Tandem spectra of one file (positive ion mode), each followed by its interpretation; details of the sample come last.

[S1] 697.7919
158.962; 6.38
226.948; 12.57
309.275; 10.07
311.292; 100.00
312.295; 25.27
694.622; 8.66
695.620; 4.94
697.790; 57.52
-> Likely inorganic or metal-containing ion. This scan alone may not settle the call. Confidence 0.77. Retention time: 605 s.

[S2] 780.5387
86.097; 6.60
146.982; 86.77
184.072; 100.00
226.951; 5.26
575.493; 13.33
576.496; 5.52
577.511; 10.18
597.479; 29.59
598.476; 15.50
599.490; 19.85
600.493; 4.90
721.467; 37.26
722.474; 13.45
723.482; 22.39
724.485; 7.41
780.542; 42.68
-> Mass differences fit C3H9N to 721.467. Fragments with one fitting formula: 86.097 C5H12N+. Retention time: 612 s.

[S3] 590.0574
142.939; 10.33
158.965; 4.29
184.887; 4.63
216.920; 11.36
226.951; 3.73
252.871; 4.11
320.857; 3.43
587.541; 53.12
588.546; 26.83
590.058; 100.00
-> Likely inorganic or metal-containing ion. Confidence 0.80. Retention time: 614 s.

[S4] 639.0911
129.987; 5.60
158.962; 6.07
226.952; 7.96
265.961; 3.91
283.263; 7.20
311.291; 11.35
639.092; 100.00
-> Likely inorganic or metal-containing ion. This scan alone may not settle the call. Confidence 0.77. Retention time: 618 s.

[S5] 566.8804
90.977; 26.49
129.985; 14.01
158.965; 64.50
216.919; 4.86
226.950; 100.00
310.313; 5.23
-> Likely inorganic or metal-containing ion. Confidence 0.80. Retention time: 624 s.

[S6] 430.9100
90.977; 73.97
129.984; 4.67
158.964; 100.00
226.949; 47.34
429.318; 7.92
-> Likely inorganic or metal-containing ion. Confidence 0.80. Retention time: 640 s.

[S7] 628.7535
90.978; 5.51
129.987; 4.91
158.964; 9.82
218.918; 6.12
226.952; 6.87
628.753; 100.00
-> Likely inorganic or metal-containing ion. Confidence 0.80. Retention time: 642 s.

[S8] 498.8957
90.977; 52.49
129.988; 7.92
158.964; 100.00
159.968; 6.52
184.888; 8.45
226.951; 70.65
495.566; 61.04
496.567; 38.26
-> Likely inorganic or metal-containing ion. Confidence 0.80. Retention time: 645 s.

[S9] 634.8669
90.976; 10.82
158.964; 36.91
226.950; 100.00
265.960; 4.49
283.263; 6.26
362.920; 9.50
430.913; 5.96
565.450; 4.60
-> Likely inorganic or metal-containing ion. Confidence 0.80. Retention time: 649 s.

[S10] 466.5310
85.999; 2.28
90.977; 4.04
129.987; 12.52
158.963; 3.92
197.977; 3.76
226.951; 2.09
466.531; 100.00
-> Likely inorganic or metal-containing ion. Confidence 0.80. Retention time: 658 s.

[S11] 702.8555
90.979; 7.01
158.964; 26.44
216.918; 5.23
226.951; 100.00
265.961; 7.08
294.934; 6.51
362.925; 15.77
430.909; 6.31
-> Likely salt cluster ion: C7H14O21P2Na9+. Confidence 0.82. Retention time: 659 s.

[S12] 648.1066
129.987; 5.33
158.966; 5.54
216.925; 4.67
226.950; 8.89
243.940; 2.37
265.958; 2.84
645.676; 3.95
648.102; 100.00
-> Likely inorganic or metal-containing ion. Confidence 0.80. Retention time: 660 s.

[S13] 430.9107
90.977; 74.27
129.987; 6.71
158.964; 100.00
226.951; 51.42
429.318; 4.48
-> Likely inorganic or metal-containing ion. Confidence 0.80. Retention time: 670 s.

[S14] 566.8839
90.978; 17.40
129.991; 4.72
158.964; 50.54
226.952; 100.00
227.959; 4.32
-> Likely inorganic or metal-containing ion. Confidence 0.80. Retention time: 670 s.

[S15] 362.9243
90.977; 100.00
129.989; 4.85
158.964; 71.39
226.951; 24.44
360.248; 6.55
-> Likely inorganic or metal-containing ion. Confidence 0.80. Retention time: 672 s.

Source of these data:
Sample origin: Mus musculus
Acquired on: impact
Preparation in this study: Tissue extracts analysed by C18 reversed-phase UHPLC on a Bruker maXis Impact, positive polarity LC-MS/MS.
This injection: method: C18 RP-UHPLC positive maXis Impact; treatment: Trichomonas colonization; material: vagina
